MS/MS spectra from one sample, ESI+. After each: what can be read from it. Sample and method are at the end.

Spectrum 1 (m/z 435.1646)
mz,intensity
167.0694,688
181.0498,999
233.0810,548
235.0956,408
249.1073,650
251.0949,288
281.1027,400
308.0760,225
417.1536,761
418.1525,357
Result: Likely formula C22H26O9 ([M+H]+, ion C22H27O9+). Confidence 0.76. RT = 2.9 min.
Chance of each structure for C22H26O9 [M+H]+: Ciwujiatone, COc1cc(C(=O)C2COC(c3cc(OC)c(O)c(OC)c3)C2CO)cc(OC)c1O (0.20); COc1cc(C(c2cc(OC)c(O)c(OC)c2)C2CC(C(=O)O)CO2)cc(OC)c1O (0.05); not listed (0.75)
Peak assignments: 417.1536 C22H25O8+ (loss of H2O); 281.1027 C14H17O6+; 235.0956 C13H15O4+; 233.0810 C13H13O4+; 181.0498 C9H9O4+; 167.0694 C9H11O3+

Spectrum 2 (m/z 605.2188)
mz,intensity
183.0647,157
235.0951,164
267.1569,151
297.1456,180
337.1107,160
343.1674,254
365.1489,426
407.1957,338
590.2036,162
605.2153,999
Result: Ion formula probably C28H38NaO13+. A better scan would help confirm this. Confidence 0.86. RT = 2.8 min.
Peak assignments: 605.2153 precursor; 343.1674 C22H24NaO2+; 183.0647 C9H11O4+

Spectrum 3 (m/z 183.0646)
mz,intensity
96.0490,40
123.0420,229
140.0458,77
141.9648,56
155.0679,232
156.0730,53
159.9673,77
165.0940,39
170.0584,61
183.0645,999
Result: Likely Syringaldehyde, COc1cc(C=O)cc(OC)c1O (C9H10O4, [M+H]+). RT = 2.7 min

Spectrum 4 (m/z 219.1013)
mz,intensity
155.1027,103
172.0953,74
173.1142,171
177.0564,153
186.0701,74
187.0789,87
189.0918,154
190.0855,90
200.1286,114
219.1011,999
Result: The ion is C13H15O3+. A better scan would help confirm this. RT = 2.9 min

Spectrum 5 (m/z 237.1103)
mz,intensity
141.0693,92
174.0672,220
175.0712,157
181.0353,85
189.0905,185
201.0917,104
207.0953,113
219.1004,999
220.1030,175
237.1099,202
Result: Likely formula C13H16O4 ([M+H]+, ion C13H17O4+). A better scan would help confirm this. Confidence 0.81. RT = 2.7 min.
Chance of each structure for C13H16O4 [M+H]+: COc1cc2c(c(O)c1CO)C(=O)CCC2C (0.09); COc1cc2c(cc1O)C(=O)C(CO)C(C)C2 (in silico) (0.04); not listed (0.87)
Peak assignments: 237.1099 precursor; 219.1004 C13H15O3+ (loss of H2O); 201.0917 C13H13O2+ (loss of 2 H2O); 189.0905 C12H13O2+ (loss of CH4O2); 141.0693 C11H9+ (loss of C2H8O4)

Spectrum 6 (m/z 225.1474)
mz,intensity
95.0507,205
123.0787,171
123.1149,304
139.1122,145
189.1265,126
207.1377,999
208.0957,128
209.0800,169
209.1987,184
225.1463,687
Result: Ion formula probably C13H21O3+. RT = 2.4 min

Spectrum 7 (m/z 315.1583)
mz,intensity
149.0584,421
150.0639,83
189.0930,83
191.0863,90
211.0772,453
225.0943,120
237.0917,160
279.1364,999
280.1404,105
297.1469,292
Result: Likely formula C19H22O4 ([M+H]+, ion C19H23O4+). Confidence 0.80. RT = 2.7 min.
Peak assignments: 297.1469 C19H21O3+ (loss of H2O); 279.1364 C19H19O2+ (loss of 2 H2O); 237.0917 C16H13O2+ (loss of C3H10O2); 149.0584 C9H9O2+

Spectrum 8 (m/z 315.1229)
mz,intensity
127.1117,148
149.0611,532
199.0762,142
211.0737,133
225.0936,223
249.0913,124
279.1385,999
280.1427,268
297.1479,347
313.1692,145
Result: Ion formula probably C18H19O5+. A better scan would help confirm this. Much of the strong signal is not assigned to this ion. RT = 2.7 min

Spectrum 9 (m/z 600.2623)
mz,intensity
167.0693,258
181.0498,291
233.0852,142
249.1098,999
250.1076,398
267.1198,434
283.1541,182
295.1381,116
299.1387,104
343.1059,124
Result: Ion formula probably C28H42NO13+. Likely class: Lignan glycosides. Confidence 0.85. RT = 2.7 min.
Peak assignments: 295.1381 C12H23O8+; 283.1541 C15H23O5+; 250.1076 C13H16NO4+; 249.1098 C14H17O4+; 181.0498 C9H9O4+; 167.0693 C9H11O3+

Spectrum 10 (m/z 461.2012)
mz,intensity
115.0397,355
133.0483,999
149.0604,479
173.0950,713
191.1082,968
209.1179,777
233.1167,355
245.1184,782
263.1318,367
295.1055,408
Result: Tentatively CC(CCc1ccc(O)cc1)OC1OC(COC2OCC(O)(CO)C2O)C(O)C(O)C1O or a related isomer (C21H32O11, [M+H]+). Confidence 0.57. RT = 2.5 min.
Chance of each structure for C21H32O11 [M+H]+: CC(CCc1ccc(O)cc1)OC1OC(COC2OCC(O)(CO)C2O)C(O)C(O)C1O (0.07); CC(CCc1ccc(O)cc1)OC1OC(COC2OC(CO)C(O)C2O)C(O)C(O)C1O (0.05); CC(CCc1ccc(O)cc1)OC1OC(COC2OCC(O)C(O)C2O)C(O)C(O)C1O (0.04); not listed (0.84)
Peak assignments: 245.1184 C15H17O3+; 233.1167 C14H17O3+; 209.1179 C12H17O3+; 173.0950 C12H13O+; 149.0604 C9H9O2+; 133.0483 C5H9O4+; 115.0397 C5H7O3+

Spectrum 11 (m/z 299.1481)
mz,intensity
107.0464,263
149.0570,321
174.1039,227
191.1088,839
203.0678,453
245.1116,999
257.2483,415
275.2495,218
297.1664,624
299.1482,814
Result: Ion formula probably C15H23O6+. A better scan would help confirm this. Much of the strong signal is not assigned to this ion. RT = 2.5 min

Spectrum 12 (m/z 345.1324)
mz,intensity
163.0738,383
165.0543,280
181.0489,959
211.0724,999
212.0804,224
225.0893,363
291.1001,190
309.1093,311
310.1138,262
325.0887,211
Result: Ion formula probably C19H21O6+. RT = 2.6 min

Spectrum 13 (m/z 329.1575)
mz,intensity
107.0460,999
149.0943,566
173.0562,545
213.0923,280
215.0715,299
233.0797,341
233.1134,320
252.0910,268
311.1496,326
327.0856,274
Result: The ion is C16H25O7+. A better scan would help confirm this. Much of the strong signal is not assigned to this ion. RT = 2.4 min

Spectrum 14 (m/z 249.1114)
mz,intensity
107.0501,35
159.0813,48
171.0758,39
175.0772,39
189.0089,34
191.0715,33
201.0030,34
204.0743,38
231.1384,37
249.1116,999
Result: Ion formula probably C14H17O4+. RT = 2.5 min

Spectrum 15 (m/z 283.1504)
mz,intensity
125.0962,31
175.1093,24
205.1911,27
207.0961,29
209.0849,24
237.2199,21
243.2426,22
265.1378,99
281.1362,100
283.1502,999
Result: Candidate ion formulas, none certain: C10H23N2O7+ 0.42. RT = 2.5 min

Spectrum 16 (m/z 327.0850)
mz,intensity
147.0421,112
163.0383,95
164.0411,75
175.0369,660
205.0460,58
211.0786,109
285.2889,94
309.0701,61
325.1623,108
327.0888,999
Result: Ion formula probably C18H15O6+. A better scan would help confirm this. RT = 2.6 min

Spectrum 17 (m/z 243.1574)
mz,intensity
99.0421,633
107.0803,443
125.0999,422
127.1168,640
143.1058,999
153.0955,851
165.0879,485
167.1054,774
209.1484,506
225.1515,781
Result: Ion formula probably C13H23O4+. A better scan would help confirm this. Much of the strong signal is not assigned to this ion. RT = 2.8 min

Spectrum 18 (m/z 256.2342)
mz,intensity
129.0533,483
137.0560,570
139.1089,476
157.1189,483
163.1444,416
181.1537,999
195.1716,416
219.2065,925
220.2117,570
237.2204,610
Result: Ion formula probably C16H31O2+. What was isolated is the M+1 isotope of that ion. RT = 2.4 min

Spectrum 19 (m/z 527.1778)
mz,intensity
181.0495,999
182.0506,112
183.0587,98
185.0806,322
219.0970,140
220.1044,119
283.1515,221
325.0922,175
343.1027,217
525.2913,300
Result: Ion formula probably C24H31O13+. Confidence 0.57. RT = 2.8 min.
Chance of each structure for C24H30O13 [M+H]+: COc1cc(C(=O)OCC2OC(Oc3cc(OC)c(OC)c(OC)c3)C(O)C(O)C2O)cc(OC)c1O (0.18); not listed (0.82)
Peak assignments: 343.1027 C15H19O9+; 325.0922 C15H17O8+; 283.1515 C15H23O5+; 185.0806 C9H13O4+; 181.0495 C9H9O4+

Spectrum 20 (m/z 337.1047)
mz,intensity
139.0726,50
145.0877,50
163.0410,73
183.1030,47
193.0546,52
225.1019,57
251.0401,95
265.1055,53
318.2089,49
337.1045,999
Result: Ion formula probably C18H18NaO5+. This ion alone may not settle the call. RT = 2.6 min

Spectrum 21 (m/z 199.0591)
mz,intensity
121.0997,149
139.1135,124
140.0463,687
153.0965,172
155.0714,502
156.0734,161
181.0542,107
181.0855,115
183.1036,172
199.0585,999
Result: The ion is C9H11O5+. A better scan would help confirm this. RT = 2.9 min

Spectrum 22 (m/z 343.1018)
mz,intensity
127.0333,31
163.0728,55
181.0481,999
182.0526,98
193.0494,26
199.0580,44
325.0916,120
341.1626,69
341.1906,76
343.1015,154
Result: Likely formula C15H18O9 ([M+H]+, ion C15H19O9+). A better scan would help confirm this. Confidence 0.77. RT = 2.8 min.
Peak assignments: 343.1015 precursor; 325.0916 C15H17O8+ (loss of H2O); 181.0481 C9H9O4+

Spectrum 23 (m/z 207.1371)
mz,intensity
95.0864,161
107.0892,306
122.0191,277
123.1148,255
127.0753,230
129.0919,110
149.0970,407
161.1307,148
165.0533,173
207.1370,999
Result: Ion formula probably C13H19O2+. RT = 2.4 min

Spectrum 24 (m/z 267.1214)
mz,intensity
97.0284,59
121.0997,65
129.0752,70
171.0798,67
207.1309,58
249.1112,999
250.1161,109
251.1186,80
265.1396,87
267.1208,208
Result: Ion formula probably C14H19O5+. Confidence 0.65. RT = 2.4 min.
Peak assignments: 267.1208 precursor; 249.1112 C14H17O4+ (loss of H2O); 171.0798 C12H11O+ (loss of C2H8O4); 121.0997 C9H13+; 97.0284 C5H5O2+

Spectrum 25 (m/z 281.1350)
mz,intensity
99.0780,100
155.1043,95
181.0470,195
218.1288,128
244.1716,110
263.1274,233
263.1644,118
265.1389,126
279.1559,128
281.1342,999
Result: No annotation. RT = 2.8 min

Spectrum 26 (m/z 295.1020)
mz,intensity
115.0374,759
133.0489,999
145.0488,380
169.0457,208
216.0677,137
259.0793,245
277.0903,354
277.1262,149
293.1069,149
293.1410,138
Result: The ion is C11H19O9+. May be an in-source fragment. RT = 2.6 min

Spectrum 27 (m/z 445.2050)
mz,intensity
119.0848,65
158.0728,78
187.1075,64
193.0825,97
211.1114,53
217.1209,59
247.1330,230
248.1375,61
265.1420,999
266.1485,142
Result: Tentatively dihydrophaseic acid 4-O-glucoside, CC(C=CC1(O)C2(C)COC1(C)CC(OC1OC(CO)C(O)C(O)C1O)C2)=CC(=O)O or a related isomer (C21H32O10, [M+H]+). Likely class: Prenol lipids. Confidence 0.67. RT = 2.5 min.
Chance of each structure for C21H32O10 [M+H]+: dihydrophaseic acid 4-O-glucoside, CC(C=CC1(O)C2(C)COC1(C)CC(OC1OC(CO)C(O)C(O)C1O)C2)=CC(=O)O (0.67); CC1C2(OC3OC(CO)C(O)C(O)C3O)CC34CC(=O)OC3(CC(O)C4C)C1(C)CO2 (0.09); not listed (0.24)
Peak assignments: 265.1420 C15H21O4+; 247.1330 C15H19O3+; 217.1209 C14H17O2+; 211.1114 C15H15O+; 119.0848 C9H11+

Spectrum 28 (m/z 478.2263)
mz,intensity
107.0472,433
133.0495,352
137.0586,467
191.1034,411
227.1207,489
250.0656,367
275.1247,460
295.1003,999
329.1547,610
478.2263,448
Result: Ion formula probably C21H36NO11+. Confidence 0.57. RT = 2.5 min.
Peak assignments: 478.2263 precursor; 295.1003 C11H19O9+; 137.0586 C8H9O2+; 133.0495 C5H9O4+

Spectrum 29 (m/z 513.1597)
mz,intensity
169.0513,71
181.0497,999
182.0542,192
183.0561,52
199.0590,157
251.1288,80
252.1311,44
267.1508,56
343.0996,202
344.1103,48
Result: Likely formula C23H28O13 ([M+H]+, ion C23H29O13+). Likely class: Tannins. Confidence 0.86. RT = 2.9 min.
Chance of each structure for C23H28O13 [M+H]+: COc1cc(C(=O)OCC2OC(Oc3cc(O)c(OC)c(OC)c3)C(O)C(O)C2O)cc(OC)c1O (0.20); COc1cc(O)cc(OC)c1OC1OC(COC(=O)c2c(OC)cc(O)cc2OC)C(O)C(O)C1O (0.07); COc1cc(C(=O)OCC2OC(Oc3c(OC)cc(O)cc3OC)C(O)C(O)C2O)cc(OC)c1O (0.04); not listed (0.69)
Peak assignments: 343.0996 C15H19O9+; 251.1288 C14H19O4+; 199.0590 C9H11O5+; 181.0497 C9H9O4+

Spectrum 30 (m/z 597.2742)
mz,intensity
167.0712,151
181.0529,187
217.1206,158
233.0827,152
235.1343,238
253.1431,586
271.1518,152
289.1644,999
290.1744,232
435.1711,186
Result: Ion formula probably C26H45O15+. Confidence 0.59. RT = 2.8 min.
Peak assignments: 435.1711 C15H31O14+; 289.1644 C14H25O6+; 271.1518 C14H23O5+; 253.1431 C14H21O4+; 235.1343 C14H19O3+; 217.1206 C14H17O2+; 167.0712 C9H11O3+

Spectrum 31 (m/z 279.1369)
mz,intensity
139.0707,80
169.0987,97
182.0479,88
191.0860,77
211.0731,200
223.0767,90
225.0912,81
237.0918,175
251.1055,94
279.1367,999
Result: Ion formula probably C19H19O2+. May be an in-source fragment. RT = 2.7 min

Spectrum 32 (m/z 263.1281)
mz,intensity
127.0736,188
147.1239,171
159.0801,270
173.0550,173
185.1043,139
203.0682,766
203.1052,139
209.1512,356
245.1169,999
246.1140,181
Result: Likely formula C15H18O4 ([M+H]+, ion C15H19O4+). Much of the strong signal is not assigned to this ion. RT = 2.6 min

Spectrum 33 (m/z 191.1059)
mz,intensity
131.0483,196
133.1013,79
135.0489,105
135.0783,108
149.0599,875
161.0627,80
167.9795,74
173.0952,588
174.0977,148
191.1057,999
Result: The ion is C12H15O2+. A better scan would help confirm this. Confidence 0.97. RT = 2.6 min.
Peak assignments: 191.1057 precursor; 173.0952 C12H13O+ (loss of H2O); 149.0599 C9H9O2+ (loss of C3H6); 133.1013 C10H13+ (loss of C2H2O2); 131.0483 C9H7O+ (loss of C3H8O)

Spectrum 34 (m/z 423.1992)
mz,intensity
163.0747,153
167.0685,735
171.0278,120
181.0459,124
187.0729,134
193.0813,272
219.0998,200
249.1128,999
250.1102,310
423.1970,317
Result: Ion formula probably C22H31O8+. A better scan would help confirm this. RT = 2.8 min

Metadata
Mass spectrometer: maXis
Study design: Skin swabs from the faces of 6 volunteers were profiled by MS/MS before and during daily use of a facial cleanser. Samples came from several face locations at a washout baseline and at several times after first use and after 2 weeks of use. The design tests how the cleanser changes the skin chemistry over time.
Sample: run type: blank
Data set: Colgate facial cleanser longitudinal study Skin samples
